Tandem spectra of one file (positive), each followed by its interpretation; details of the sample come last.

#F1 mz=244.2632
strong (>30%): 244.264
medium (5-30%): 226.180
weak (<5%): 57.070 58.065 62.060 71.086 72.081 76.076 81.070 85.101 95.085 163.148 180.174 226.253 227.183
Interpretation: Likely formula C15H33NO ([M+H]+, ion C15H34NO+). Class: Organonitrogen compounds. tR 3.8 min. CE 30.
Possible structures for C15H33NO [M+H]+ (probability): 2-[dodecyl(methyl)amino]ethanol, CCCCCCCCCCCCN(C)CCO (15%) | none of these (85%)
Fragment ions: m/z 57.070 C4H9+ | m/z 58.065 C3H8N+ | m/z 62.060 C2H8NO+ | m/z 71.086 C5H11+ | m/z 72.081 C4H10N+ | m/z 76.076 C3H10NO+ | m/z 81.070 C6H9+ | m/z 85.101 C6H13+ | m/z 95.085 C7H11+ | m/z 226.253 C15H32N+ | m/z 244.264 C15H34NO+ precursor

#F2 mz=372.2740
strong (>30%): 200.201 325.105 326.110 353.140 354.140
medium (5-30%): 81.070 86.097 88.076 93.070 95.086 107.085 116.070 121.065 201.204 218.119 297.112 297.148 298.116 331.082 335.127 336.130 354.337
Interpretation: Ion formula probably C20H38NO5+. This scan alone may not settle the call. tR 3.7 min. CE 30.

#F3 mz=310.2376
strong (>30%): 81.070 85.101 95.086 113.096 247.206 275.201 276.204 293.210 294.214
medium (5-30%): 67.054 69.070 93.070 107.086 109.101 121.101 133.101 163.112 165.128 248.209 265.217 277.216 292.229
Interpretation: Composition C18H32NO3+; not identified further. tR 4.2 min. CE 30.
Fragment ions: m/z 67.054 C5H7+ | m/z 69.070 C5H9+ | m/z 81.070 C6H9+ | m/z 85.101 C6H13+ | m/z 93.070 C7H9+ | m/z 95.086 C7H11+ | m/z 107.086 C8H11+ | m/z 109.101 C8H13+ | m/z 113.096 C7H13O+ | m/z 121.101 C9H13+ | m/z 133.101 C10H13+ | m/z 163.112 C11H15O+ | m/z 165.128 C11H17O+ | m/z 247.206 C17H27O+ | m/z 265.217 C17H29O2+ | m/z 275.201 C18H27O2+

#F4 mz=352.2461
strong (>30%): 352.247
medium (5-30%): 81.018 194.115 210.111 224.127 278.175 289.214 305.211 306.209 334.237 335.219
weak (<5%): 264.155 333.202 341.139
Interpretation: Ion formula probably C18H35NNaO4+. Another ion of the same compound would help confirm this. tR 4.0 min. CE 30.

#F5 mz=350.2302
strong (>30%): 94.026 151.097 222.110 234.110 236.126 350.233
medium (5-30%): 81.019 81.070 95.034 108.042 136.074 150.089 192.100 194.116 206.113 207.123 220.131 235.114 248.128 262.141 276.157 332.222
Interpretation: Small ions: 81.070 C6H9+. Formula candidates: C18H33NNaO4+ (83% of fragment height). tR 4.2 min. CE 30.

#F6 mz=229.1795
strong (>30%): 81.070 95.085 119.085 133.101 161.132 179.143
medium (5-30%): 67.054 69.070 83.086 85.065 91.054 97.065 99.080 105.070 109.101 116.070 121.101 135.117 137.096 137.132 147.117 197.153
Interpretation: Mass differences fit CH4O to 197.153. Small ions: 137.132 C10H17+, 109.101 C8H13+, 99.080 C6H11O+, 97.065 C6H9O+, 95.085 C7H11+, 85.065 C5H9O+, 83.086 C6H11+, 81.070 C6H9+, 69.070 C5H9+, 67.054 C5H7+. tR 3.6 min. CE 30.

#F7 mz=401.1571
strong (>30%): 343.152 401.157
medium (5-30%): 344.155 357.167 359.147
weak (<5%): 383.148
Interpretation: Ion formula probably C20H26NaO7+. tR 3.8 min. CE 30.
Fragment ions: m/z 343.152 C18H24NaO5+ | m/z 357.167 C19H26NaO5+ | m/z 359.147 C18H24NaO6+ | m/z 401.157 C20H26NaO7+ precursor

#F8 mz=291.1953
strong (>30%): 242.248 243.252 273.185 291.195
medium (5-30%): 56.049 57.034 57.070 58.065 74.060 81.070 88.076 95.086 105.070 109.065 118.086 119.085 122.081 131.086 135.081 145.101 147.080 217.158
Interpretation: Ion formula probably C18H27O3+. tR 3.9 min. CE 30.

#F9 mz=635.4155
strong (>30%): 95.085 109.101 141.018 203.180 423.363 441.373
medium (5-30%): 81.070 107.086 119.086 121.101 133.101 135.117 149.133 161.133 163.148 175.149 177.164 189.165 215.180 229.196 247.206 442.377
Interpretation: Likely formula C36H58O9 ([M+H]+, ion C36H59O9+). tR 4.2 min. CE 30.
Fragment ions: m/z 81.070 C6H9+ | m/z 95.085 C7H11+ | m/z 107.086 C8H11+ | m/z 109.101 C8H13+ | m/z 119.086 C9H11+ | m/z 121.101 C9H13+ | m/z 133.101 C10H13+ | m/z 135.117 C10H15+ | m/z 141.018 C6H5O4+ | m/z 149.133 C11H17+ | m/z 161.133 C12H17+ | m/z 163.148 C12H19+ | m/z 175.149 C13H19+ | m/z 177.164 C13H21+ | m/z 189.165 C14H21+ | m/z 203.180 C15H23+ | m/z 215.180 C16H23+ | m/z 229.196 C17H25+ | m/z 247.206 C17H27O+ | m/z 423.363 C30H47O+ | m/z 441.373 C30H49O2+

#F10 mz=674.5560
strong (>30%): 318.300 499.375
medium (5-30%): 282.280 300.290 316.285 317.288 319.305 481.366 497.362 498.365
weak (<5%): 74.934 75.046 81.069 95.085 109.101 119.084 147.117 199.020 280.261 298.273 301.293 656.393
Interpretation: Ion formula probably C38H76NO8+. Another ion of the same compound would help confirm this. tR 4.1 min. CE 30.
Fragment ions: m/z 282.280 C18H36NO+ | m/z 300.290 C18H38NO2+ | m/z 316.285 C18H38NO3+ | m/z 318.300 C18H40NO3+

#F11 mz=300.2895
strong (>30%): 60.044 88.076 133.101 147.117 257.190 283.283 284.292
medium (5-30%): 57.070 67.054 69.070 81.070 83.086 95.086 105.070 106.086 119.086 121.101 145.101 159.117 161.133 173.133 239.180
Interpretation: Ion formula probably C18H38NO2+. tR 4.1 min. CE 30.
Fragment ions: m/z 57.070 C4H9+ | m/z 60.044 C2H6NO+ | m/z 67.054 C5H7+ | m/z 69.070 C5H9+ | m/z 81.070 C6H9+ | m/z 83.086 C6H11+ | m/z 88.076 C4H10NO+ | m/z 95.086 C7H11+ | m/z 105.070 C8H9+ | m/z 106.086 C4H12NO2+ | m/z 119.086 C9H11+ | m/z 121.101 C9H13+ | m/z 133.101 C10H13+ | m/z 147.117 C11H15+ | m/z 161.133 C12H17+

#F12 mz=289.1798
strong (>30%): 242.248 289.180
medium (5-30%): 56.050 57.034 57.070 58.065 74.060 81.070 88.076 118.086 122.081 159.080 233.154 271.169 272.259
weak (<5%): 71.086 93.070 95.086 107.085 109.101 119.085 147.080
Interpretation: Composition C18H25O3+; not identified further. This scan alone may not settle the call. tR 3.9 min. CE 30.

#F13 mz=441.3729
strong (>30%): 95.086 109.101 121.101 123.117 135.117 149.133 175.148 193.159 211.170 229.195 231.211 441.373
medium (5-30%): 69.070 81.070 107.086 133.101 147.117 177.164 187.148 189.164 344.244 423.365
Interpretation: Likely formula C30H48O2 ([M+H]+, ion C30H49O2+). Class: Prenol lipids. tR 3.8 min. CE 30.
Possible structures for C30H48O2 [M+H]+ (probability): allobetulone, CC1(C)CCC23CCC4(C)C(CCC5C6(C)CCC(=O)C(C)(C)C6CCC54C)C2C1OC3 (8%) | Canophyllal, CC1C(=O)CCC2C1(C)CCC1C2(C)CCC2(C)C3CC(C)(C)CCC3(C=O)CCC12C (6%) | none of these (86%)
Fragment ions: m/z 69.070 C5H9+ | m/z 81.070 C6H9+ | m/z 95.086 C7H11+ | m/z 107.086 C8H11+ | m/z 109.101 C8H13+ | m/z 121.101 C9H13+ | m/z 123.117 C9H15+ | m/z 133.101 C10H13+ | m/z 135.117 C10H15+ | m/z 147.117 C11H15+ | m/z 149.133 C11H17+ | m/z 175.148 C13H19+ | m/z 177.164 C13H21+ | m/z 187.148 C14H19+ | m/z 189.164 C14H21+ | m/z 193.159 C13H21O+ | m/z 211.170 C13H23O2+ | m/z 229.195 C17H25+ | m/z 231.211 C17H27+ | m/z 441.373 C30H49O2+ precursor

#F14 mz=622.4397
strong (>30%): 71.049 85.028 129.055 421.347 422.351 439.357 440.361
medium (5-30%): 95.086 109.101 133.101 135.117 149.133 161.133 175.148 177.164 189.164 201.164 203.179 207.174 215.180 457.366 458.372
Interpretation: Likely formula C36H60O8 ([M+H]+, ion C36H61O8+). Class: Prenol lipids. What was isolated is the M+1 isotope of that ion. tR 4.1 min. CE 30.

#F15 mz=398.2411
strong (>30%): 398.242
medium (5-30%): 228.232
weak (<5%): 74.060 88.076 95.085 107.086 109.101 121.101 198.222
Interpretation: Small ions: 109.101 C8H13+, 107.086 C8H11+, 95.085 C7H11+, 88.076 C4H10NO+, 74.060 C3H8NO+. Formula candidates: C21H33N3NaO3+ (100% of fragment height). tR 4.0 min. CE 30.

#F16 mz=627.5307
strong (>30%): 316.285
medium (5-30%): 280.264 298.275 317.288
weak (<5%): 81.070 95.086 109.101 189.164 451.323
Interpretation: Formula candidates: C36H71N2O6+ (82% of fragment height). If C36H71N2O6+: peaks explained: 316.285 C18H38NO3+, 298.275 C18H36NO2+, 280.264 C18H34NO+. tR 4.0 min. CE 30.

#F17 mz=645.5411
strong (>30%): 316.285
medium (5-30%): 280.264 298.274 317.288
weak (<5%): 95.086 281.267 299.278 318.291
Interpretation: Formula candidates: C36H73N2O7+ (74% of fragment height). Top candidate: [M+NH4]+ of C36H69NO7. If C36H73N2O7+: fragment formulas: 316.285 C18H38NO3+, 298.274 C18H36NO2+, 280.264 C18H34NO+. tR 4.0 min. CE 30.

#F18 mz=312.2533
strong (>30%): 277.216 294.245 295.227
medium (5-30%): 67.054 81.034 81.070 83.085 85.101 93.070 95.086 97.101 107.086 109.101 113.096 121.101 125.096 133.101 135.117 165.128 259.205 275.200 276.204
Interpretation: Likely formula C18H30O3 ([M+NH4]+, ion C18H34NO3+). tR 4.0 min. CE 30.
Possible structures for C18H30O3 [M+NH4]+ (probability): 8-(5-hexylfuran-2-yl)octanoic acid, CCCCCCc1ccc(CCCCCCCC(=O)O)o1 (42%) | 5-pentyl-2-furannonanoic acid, CCCCCc1ccc(CCCCCCCCC(=O)O)o1 (4%) | none of these (54%)
Fragment ions: m/z 67.054 C5H7+ | m/z 81.034 C5H5O+ | m/z 81.070 C6H9+ | m/z 83.085 C6H11+ | m/z 85.101 C6H13+ | m/z 93.070 C7H9+ | m/z 95.086 C7H11+ | m/z 97.101 C7H13+ | m/z 107.086 C8H11+ | m/z 109.101 C8H13+ | m/z 113.096 C7H13O+ | m/z 121.101 C9H13+ | m/z 125.096 C8H13O+ | m/z 133.101 C10H13+ | m/z 135.117 C10H15+ | m/z 165.128 C11H17O+ | m/z 259.205 C18H27O+ | m/z 277.216 C18H29O2+ | m/z 295.227 C18H31O3+

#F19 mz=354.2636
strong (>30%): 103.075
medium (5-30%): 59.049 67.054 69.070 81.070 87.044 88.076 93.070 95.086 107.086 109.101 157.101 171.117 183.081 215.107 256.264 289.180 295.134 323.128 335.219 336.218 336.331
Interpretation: Likely formula C20H32O4 ([M+NH4]+, ion C20H36NO4+). The spectrum may be mixed. tR 4.2 min. CE 30.
Fragment ions: m/z 59.049 C3H7O+ | m/z 67.054 C5H7+ | m/z 69.070 C5H9+ | m/z 81.070 C6H9+ | m/z 87.044 C4H7O2+ | m/z 93.070 C7H9+ | m/z 95.086 C7H11+ | m/z 103.075 C5H11O2+ | m/z 107.086 C8H11+ | m/z 109.101 C8H13+ | m/z 157.101 C12H13+ | m/z 171.117 C13H15+ | m/z 183.081 C13H11O+ | m/z 256.264 C16H34NO+

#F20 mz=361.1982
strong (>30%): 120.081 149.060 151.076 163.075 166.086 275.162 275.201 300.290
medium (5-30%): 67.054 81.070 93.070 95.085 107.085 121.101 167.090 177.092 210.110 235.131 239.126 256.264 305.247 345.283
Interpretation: Small ions: 151.076 C9H11O2+, 121.101 C9H13+, 120.081 C8H10N+, 107.085 C8H11+, 95.085 C7H11+, 93.070 C7H9+, 81.070 C6H9+, 67.054 C5H7+. tR 4.1 min. CE 30.

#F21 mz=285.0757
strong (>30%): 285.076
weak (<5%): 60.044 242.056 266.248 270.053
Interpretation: Likely formula C16H12O5 ([M+H]+, ion C16H13O5+). tR 3.9 min. CE 30.

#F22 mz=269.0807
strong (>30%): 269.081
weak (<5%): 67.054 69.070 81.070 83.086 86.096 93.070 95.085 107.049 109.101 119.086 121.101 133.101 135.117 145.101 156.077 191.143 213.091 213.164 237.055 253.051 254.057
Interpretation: Mass differences fit CH4O to 237.055. Small ions: 156.077 C6H10N3O2+, 107.049 C7H7O+, 86.096 C5H12N+, 83.086 C6H11+, 81.070 C6H9+, 69.070 C5H9+, 67.054 C5H7+. tR 3.8 min. CE 30.

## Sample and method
Organism: Medicago sativa (alfalfa silage)
MS platform: Thermo Orbitrap Exploris 120
Study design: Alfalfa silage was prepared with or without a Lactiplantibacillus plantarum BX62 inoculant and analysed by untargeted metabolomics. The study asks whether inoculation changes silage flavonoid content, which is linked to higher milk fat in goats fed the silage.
Treatment: no inoculation (water spray control)
Method: positive mode
Material: alfalfa silage
Sample metadata: factor: No inoculation; chromatography: Reversed phase; Phenomenex Kinetex HILIC (50 x 2.1 mm, 2.6 μm)
Data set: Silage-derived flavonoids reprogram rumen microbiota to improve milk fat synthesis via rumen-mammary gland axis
